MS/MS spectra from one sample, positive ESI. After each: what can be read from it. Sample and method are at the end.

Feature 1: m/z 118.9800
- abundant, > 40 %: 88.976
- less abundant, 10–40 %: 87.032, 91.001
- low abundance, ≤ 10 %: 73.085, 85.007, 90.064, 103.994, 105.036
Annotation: Likely inorganic or metal-containing ion. This scan alone may not settle the call. Retention 775 s.

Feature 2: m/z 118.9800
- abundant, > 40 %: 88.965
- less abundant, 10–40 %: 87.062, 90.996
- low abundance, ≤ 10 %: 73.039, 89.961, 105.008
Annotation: Likely inorganic or metal-containing ion. This scan alone may not settle the call. Retention 776 s.

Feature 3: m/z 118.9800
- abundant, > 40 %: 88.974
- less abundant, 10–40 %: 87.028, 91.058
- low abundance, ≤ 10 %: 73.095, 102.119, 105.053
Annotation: Likely inorganic or metal-containing ion. This scan alone may not settle the call. Retention 778 s.

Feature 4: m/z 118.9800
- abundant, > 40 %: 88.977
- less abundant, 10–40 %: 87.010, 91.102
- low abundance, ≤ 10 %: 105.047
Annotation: Likely inorganic or metal-containing ion. This scan alone may not settle the call. Retention 779 s.

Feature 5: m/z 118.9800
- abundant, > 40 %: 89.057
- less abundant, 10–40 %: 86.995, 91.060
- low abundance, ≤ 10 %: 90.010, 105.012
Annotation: Likely inorganic or metal-containing ion. This scan alone may not settle the call. Retention 780 s.

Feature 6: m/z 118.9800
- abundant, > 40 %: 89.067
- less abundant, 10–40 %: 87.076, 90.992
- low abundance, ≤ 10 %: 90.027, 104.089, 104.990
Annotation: Likely inorganic or metal-containing ion. This scan alone may not settle the call. Retention 783 s.

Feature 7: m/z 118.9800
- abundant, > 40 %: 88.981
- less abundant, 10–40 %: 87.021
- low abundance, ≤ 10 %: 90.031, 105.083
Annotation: Likely inorganic or metal-containing ion. This scan alone may not settle the call. Retention 784 s.

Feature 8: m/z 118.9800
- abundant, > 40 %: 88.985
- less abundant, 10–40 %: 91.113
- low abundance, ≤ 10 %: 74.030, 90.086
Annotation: Likely inorganic or metal-containing ion. This scan alone may not settle the call. Retention 785 s.

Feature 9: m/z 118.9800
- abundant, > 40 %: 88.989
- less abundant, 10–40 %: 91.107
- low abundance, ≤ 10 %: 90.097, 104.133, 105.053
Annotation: Likely inorganic or metal-containing ion. This scan alone may not settle the call. Retention 786 s.

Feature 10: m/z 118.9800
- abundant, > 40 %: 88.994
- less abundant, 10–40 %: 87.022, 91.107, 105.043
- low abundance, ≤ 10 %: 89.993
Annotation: Likely inorganic or metal-containing ion. This scan alone may not settle the call. Retention 787 s.

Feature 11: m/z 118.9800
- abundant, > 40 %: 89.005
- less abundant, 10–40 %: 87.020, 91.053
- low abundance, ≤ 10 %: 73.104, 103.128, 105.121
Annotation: Likely inorganic or metal-containing ion. This scan alone may not settle the call. Retention 788 s.

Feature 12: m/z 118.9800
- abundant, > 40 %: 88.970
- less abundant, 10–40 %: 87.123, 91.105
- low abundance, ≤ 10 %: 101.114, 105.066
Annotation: Likely inorganic or metal-containing ion. This scan alone may not settle the call. Retention 790 s.

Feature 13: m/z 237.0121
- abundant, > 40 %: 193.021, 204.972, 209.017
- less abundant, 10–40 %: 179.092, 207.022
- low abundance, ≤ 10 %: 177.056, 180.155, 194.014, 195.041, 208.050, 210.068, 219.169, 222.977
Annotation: Likely inorganic or metal-containing ion. This scan alone may not settle the call. Retention 790 s.

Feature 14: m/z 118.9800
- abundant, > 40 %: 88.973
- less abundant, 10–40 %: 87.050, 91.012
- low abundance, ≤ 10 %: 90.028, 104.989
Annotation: Likely inorganic or metal-containing ion. This scan alone may not settle the call. Retention 791 s.

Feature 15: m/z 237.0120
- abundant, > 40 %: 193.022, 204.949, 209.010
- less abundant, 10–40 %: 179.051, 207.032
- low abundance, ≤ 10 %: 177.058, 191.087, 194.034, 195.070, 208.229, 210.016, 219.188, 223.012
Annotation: Likely inorganic or metal-containing ion. This scan alone may not settle the call. Retention 791 s.

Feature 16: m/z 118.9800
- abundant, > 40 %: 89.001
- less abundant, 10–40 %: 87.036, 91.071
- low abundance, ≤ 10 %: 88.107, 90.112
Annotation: Likely inorganic or metal-containing ion. This scan alone may not settle the call. Retention 792 s.

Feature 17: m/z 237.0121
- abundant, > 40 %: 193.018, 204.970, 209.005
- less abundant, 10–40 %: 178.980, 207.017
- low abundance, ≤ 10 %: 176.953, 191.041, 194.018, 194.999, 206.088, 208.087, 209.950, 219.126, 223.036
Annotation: Likely inorganic or metal-containing ion. This scan alone may not settle the call. Retention 792 s.

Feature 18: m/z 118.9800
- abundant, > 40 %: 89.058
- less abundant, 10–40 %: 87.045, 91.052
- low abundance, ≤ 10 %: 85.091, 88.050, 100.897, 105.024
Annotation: Likely inorganic or metal-containing ion. This scan alone may not settle the call. Retention 793 s.

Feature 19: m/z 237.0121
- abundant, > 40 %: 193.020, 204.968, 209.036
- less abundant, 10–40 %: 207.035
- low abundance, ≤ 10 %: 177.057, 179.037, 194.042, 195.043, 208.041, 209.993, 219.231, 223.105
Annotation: Likely inorganic or metal-containing ion. This scan alone may not settle the call. Retention 793 s.

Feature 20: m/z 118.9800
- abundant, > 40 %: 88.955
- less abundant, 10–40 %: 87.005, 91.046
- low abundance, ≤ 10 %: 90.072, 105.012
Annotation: Likely inorganic or metal-containing ion. This scan alone may not settle the call. Retention 794 s.

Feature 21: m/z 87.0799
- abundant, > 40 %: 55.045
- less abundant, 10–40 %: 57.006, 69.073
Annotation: Best ion formula, uncertain: C5H11O+. This scan alone may not settle the call. Much of the strong signal is not assigned to this ion. Retention 796 s.

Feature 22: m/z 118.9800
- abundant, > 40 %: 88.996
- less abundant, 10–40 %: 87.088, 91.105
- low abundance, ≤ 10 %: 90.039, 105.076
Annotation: Likely inorganic or metal-containing ion. This scan alone may not settle the call. Retention 796 s.

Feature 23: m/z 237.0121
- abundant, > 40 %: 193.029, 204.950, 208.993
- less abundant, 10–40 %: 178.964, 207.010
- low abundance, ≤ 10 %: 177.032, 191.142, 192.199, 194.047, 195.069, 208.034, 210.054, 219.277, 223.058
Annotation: Likely inorganic or metal-containing ion. This scan alone may not settle the call. Retention 796 s.

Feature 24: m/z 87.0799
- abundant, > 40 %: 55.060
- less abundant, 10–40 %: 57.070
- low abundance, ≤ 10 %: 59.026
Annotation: Composition C5H11O+; not identified further. This scan alone may not settle the call. Much of the strong signal is not assigned to this ion. Retention 797 s.

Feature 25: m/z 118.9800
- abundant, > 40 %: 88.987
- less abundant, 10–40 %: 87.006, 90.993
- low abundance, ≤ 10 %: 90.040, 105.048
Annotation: Likely inorganic or metal-containing ion. This scan alone may not settle the call. Retention 797 s.

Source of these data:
Source: Homo sapiens
MS platform: LTQ Orbitrap Velos (Thermo Scientific)
Material: maternal plasma
Data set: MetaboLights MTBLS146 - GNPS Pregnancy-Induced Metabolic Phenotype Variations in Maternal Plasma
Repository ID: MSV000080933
